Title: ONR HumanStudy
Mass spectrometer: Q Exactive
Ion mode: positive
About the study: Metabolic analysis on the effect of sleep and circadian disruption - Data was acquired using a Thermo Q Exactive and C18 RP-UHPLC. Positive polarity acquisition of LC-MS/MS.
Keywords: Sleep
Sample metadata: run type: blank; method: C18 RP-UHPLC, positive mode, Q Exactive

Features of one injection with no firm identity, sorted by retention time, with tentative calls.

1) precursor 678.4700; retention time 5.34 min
strong (>30%): 184.073 [C5H15NO4P+]
medium (5-30%): 86.096 [C5H12N+] 89.060 125.000 [C2H6O4P+] 133.086 185.077 186.078
weak (<5%): 57.071 60.082 71.086 85.102 87.045 87.101 104.108 121.066 177.114 247.209 291.236
A weak lead: PC 27:1;O, C35H68NO9P, [M+H]+.

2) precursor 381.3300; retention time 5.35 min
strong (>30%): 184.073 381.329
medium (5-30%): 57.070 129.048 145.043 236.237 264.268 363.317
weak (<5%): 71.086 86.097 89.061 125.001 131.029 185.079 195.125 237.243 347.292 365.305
Mass differences fit H2O to 363.317.

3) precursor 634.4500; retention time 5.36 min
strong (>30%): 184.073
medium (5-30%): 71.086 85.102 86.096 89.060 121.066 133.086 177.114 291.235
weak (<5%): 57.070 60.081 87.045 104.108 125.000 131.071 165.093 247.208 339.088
No annotation.

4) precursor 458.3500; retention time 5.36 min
strong (>30%): 71.086 [C5H11+] 89.060 121.065 [C8H9O+] 133.086 165.091 [C10H13O2+] 315.180 [C16H27O6+]
medium (5-30%): 57.070 [C4H9+] 85.101 [C6H13+] 147.083 177.115 184.076 [C12H10NO+] 209.118 [C12H17O3+] 247.209 291.230 316.189 441.320 [C25H45O6+ loss of NH3] 447.355
weak (<5%): 93.070 [C7H9+]
Tentatively CCCCCCCCCc1ccc(OCCOCCOCCOCCOCCO)cc1 or a related isomer (C25H44O6, [M+NH4]+). Likely class: Benzene and substituted derivatives.
Structure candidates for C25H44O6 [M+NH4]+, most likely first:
  CCCCCCC(C)(C)c1ccc(OCCOCCOCCOCCOCCO)cc1, p=28%
  CCCCCCCCCc1ccc(OCCOCCOCCOCCOCCO)cc1, p=14%
  something else, p=58%

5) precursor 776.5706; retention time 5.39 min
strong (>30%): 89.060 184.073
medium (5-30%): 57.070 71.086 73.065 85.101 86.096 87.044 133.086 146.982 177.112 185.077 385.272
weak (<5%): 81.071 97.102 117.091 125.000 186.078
Unknown.

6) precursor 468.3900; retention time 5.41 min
strong (>30%): 89.060 133.086
medium (5-30%): 57.070 [C4H9+] 71.086 [C5H11+] 85.101 [C6H13+] 177.112 283.174 [C12H27O7+] 451.363 [C24H51O7+ loss of NH3]
weak (<5%): 73.065 [C4H9O+] 87.044 90.064 97.101 134.091 239.149 257.246 [C16H33O2+] 284.178 447.347 452.367
Tentatively Hexaethylene glycol monododecyl ether, CCCCCCCCCCCCOCCOCCOCCOCCOCCOCCO or a related isomer (C24H50O7, [M+NH4]+).
Structure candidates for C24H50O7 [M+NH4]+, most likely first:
  Hexaethylene glycol monododecyl ether, CCCCCCCCCCCCOCCOCCOCCOCCOCCOCCO, p=57%
  something else, p=43%

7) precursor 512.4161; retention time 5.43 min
strong (>30%): 89.060 [C4H9O2+] 133.086 [C6H13O3+]
medium (5-30%): 57.070 [C4H9+] 71.086 [C5H11+] 73.065 [C4H9O+] 85.101 [C6H13+] 177.112 [C8H17O4+] 327.201 [C14H31O8+] 495.389 [C26H55O8+ loss of NH3]
weak (<5%): 87.044 [C4H7O2+] 90.063 97.101 99.118 117.091 [C6H13O2+] 134.089 257.247 [C16H33O2+] 301.272 447.346
Tentatively Dodecylheptaglycol, CCCCCCCCCCCCOCCOCCOCCOCCOCCOCCOCCO or a related isomer (C26H54O8, [M+NH4]+).
Structure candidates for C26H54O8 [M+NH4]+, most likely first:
  Dodecylheptaglycol, CCCCCCCCCCCCOCCOCCOCCOCCOCCOCCOCCO, p=54%
  something else, p=46%

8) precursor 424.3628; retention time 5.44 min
strong (>30%): 89.060 133.086
medium (5-30%): 57.070 [C4H9+] 71.086 [C5H11+] 73.065 [C4H9O+] 85.101 [C6H13+] 177.115 239.148 [C10H23O6+] 407.336 [C22H47O6+ loss of NH3] 408.341
weak (<5%): 90.063 95.017 107.071 134.090 151.099 184.076 240.156 257.247
Tentatively Laureth-5, CCCCCCCCCCCCOCCOCCOCCOCCOCCO or a related isomer (C22H46O6, [M+NH4]+). Likely class: Organooxygen compounds.
Structure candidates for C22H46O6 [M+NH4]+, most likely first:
  Laureth-5, CCCCCCCCCCCCOCCOCCOCCOCCOCCO, p=69%
  CCCCCC(C)CCCCCOCCOCCOCCOCCOCCO, p=7%
  CCCCCCCCC(C)CCOCCOCCOCCOCCOCCO, p=6%
  CCCCCCC(C)CCCCOCCOCCOCCOCCOCCO, p=3%
  something else, p=15%

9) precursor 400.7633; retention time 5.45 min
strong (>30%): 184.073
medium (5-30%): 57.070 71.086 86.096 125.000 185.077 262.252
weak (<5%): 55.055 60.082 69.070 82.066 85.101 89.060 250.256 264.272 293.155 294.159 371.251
Unknown.

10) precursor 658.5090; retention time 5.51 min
strong (>30%): 89.060 [C4H9O2+] 133.086 [C6H13O3+]
medium (5-30%): 57.070 [C4H9+] 71.086 [C5H11+] 73.065 [C4H9O+] 85.101 [C6H13+] 87.044 [C4H7O2+] 117.091 [C6H13O2+] 177.112 [C8H17O4+] 184.073
weak (<5%): 69.070 90.063 97.101 131.070 134.089 221.138 271.262 [C17H35O2+] 447.347
Tentatively C13-Alcohol-10-ethoxylate, CCCCCCCCCCCCCOCCOCCOCCOCCOCCOCCOCCOCCOCCOCCO or a related isomer (C33H68O11, [M+NH4]+).
Structure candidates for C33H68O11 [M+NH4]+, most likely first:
  C13-Alcohol-10-ethoxylate, CCCCCCCCCCCCCOCCOCCOCCOCCOCCOCCOCCOCCOCCOCCO, p=38%
  CC(C)CCCCCCCCCCOCCOCCOCCOCCOCCOCCOCCOCCOCCOCCO, p=4%
  something else, p=58%

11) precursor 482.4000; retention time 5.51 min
strong (>30%): 89.060 133.086 283.174 [C12H27O7+]
medium (5-30%): 57.070 [C4H9+] 71.086 [C5H11+] 85.101 [C6H13+] 177.112 284.177
weak (<5%): 73.065 87.044 90.063 107.071 134.089 195.125 239.149 283.145 447.345 465.389
Ion C25H56NO7+, likely [M+NH4]+ of C25H52O7; structure open.
Structure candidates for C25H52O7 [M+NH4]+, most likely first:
  CCCCCCCCCCCCCOCCOCCOCCOCCOCCOCCO, p=13%
  CCCCCCCCCCCC(C)OCCOCCOCCOCCOCCOCCO (in silico), p=7%
  something else, p=80%

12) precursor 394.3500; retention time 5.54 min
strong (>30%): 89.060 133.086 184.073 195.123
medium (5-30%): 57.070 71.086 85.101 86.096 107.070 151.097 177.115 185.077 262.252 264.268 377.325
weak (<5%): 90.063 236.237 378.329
Mass differences fit NH3 to 377.325.

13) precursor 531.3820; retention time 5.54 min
strong (>30%): 531.387 [C27H56NaO8+ (precursor)]
medium (5-30%): 59.049 [C3H7O+] 71.086 [C5H11+] 73.029 [C3H5O2+] 89.061 121.066 [C8H9O+]
weak (<5%): 57.070 [C4H9+] 59.041 59.043 73.927 85.102 [C6H13+] 87.045 [C4H7O2+] 110.973 117.092 [C6H13O2+] 133.087 184.076 252.226 396.693
Tentatively CCCCCCCCCCCCCOCCOCCOCCOCCOCCOCCOCCO or a related isomer (C27H56O8, [M+Na]+). Another ion of the same compound would help confirm this.

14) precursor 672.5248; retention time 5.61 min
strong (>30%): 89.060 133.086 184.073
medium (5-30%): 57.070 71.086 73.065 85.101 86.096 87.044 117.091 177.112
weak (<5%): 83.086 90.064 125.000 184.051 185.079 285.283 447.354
No confident match or formula.

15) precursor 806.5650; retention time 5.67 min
strong (>30%): 86.096 [C5H12N+] 146.982 [C2H5NaO4P+] 184.073
medium (5-30%): 67.054 [C5H7+] 81.070 [C6H9+] 95.085 [C7H11+] 125.000 623.499 624.503
weak (<5%): 57.070 [C4H9+] 69.070 71.073 71.086 79.054 83.086 93.070 [C7H9+] 109.101 747.492
Ion formula probably C44H82NNaO8P+. This scan alone may not settle the call.

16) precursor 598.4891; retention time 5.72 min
strong (>30%): 89.060 133.086
medium (5-30%): 57.070 [C4H9+] 71.086 [C5H11+] 73.066 [C4H9O+] 85.101 [C6H13+] 97.101 [C7H13+] 117.091 [C6H13O2+] 177.112 371.233 447.347
weak (<5%): 59.050 83.086 [C6H11+] 87.044 [C4H7O2+] 90.063 134.089 221.142 299.295 [C19H39O2+]
Tentatively CCCCCCCCCCCCCCCOCCOCCOCCOCCOCCOCCOCCOCCO or a related isomer (C31H64O9, [M+NH4]+).
Structure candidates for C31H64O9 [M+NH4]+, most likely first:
  CCCCCCCCCCCCCCCOCCOCCOCCOCCOCCOCCOCCOCCO, p=64%
  something else, p=36%

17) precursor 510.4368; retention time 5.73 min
strong (>30%): 89.060 133.086
medium (5-30%): 57.070 [C4H9+] 71.086 [C5H11+] 85.101 [C6H13+] 90.064 97.102 [C7H13+] 177.115 283.175 [C12H27O7+] 493.408 [C27H57O7+ loss of NH3]
weak (<5%): 73.065 83.086 99.117 111.118 134.091 195.124 299.298 447.355
Tentatively CCCCCCCCCCCCCCCOCCOCCOCCOCCOCCOCCO or a related isomer (C27H56O7, [M+NH4]+).
Structure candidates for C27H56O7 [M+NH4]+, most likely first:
  CCCCCCCCCCCCCCCOCCOCCOCCOCCOCCOCCO, p=64%
  something else, p=36%

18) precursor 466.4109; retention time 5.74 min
strong (>30%): 89.060 133.086
medium (5-30%): 57.070 [C4H9+] 71.086 [C5H11+] 85.101 [C6H13+] 151.098 177.112 239.149 [C10H23O6+] 449.384 [C25H53O6+ loss of NH3]
weak (<5%): 69.071 73.029 73.065 83.086 90.064 97.102 184.076 240.155 447.353
Tentatively CCCCCCCCCCCCCCCOCCOCCOCCOCCOCCO or a related isomer (C25H52O6, [M+NH4]+).
Structure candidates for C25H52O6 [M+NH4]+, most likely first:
  CCCCCCCCCCCCCCCOCCOCCOCCOCCOCCO, p=57%
  something else, p=43%

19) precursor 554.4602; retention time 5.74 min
strong (>30%): 89.060 133.086
medium (5-30%): 57.071 [C4H9+] 71.086 [C5H11+] 73.029 [C3H5O2+] 85.102 [C6H13+] 87.044 [C4H7O2+] 134.091 327.203 [C14H31O8+]
weak (<5%): 90.064 214.773 325.355 355.079 431.231
Tentatively CCCCCCCCCCCCCCCOCCOCCOCCOCCOCCOCCOCCO or a related isomer (C29H60O8, [M+NH4]+).
Structure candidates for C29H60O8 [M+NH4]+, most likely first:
  CCCCCCCCCCCCCCCOCCOCCOCCOCCOCCOCCOCCO, p=62%
  something else, p=38%

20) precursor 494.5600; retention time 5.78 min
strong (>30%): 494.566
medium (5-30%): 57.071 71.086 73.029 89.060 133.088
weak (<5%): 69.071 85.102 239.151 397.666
No confident match or formula.

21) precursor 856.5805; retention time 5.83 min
strong (>30%): 86.096 [C5H12N+] 146.982 [C2H5NaO4P+] 184.073
medium (5-30%): 57.071 [C4H9+] 67.055 [C5H7+] 71.074 71.086 [C5H11+] 79.055 [C6H7+] 81.071 [C6H9+] 85.102 [C6H13+] 91.055 [C7H7+] 95.086 [C7H11+] 284.002 673.517 674.516 675.541
weak (<5%): 93.070 [C7H9+] 119.087
A weak lead: PC 40:6, C48H84NO8P, [M+Na]+.

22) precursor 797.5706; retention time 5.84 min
strong (>30%): 184.073 [C5H15NO4P+]
medium (5-30%): 86.096 [C5H12N+] 146.982 185.077
weak (<5%): 57.071 60.081 87.101 125.000 [C2H6O4P+] 162.955 186.078
Probably PC 36:5, C44H78NO8P, as [M+NH4]+.

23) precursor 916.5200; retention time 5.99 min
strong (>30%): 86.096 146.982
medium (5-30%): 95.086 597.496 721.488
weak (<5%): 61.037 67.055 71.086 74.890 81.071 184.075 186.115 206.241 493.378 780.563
Unknown.

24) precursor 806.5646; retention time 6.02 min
strong (>30%): 86.096 [C5H12N+] 146.982 [C2H5NaO4P+] 184.073
medium (5-30%): 67.054 [C5H7+] 81.070 [C6H9+] 95.085 [C7H11+] 623.500 624.503
weak (<5%): 57.070 [C4H9+] 69.070 [C5H9+] 71.073 83.085 93.070 [C7H9+] 109.101 [C8H13+] 125.000 185.076 601.518 747.492 [C41H73NaO8P+ loss of C3H9N]
Ion formula probably C44H82NNaO8P+. Likely class: Glycerophospholipids. This scan alone may not settle the call.

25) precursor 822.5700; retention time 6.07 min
strong (>30%): 184.073
medium (5-30%): 86.096 [C5H12N+] 146.982 [C2H5NaO4P+] 185.079
weak (<5%): 60.081 81.071 87.101 95.086 109.102 125.001 162.957 194.963 346.656 455.408 478.307 510.605
Ion formula probably C44H82NNaO9P+. Another ion of the same compound would help confirm this.
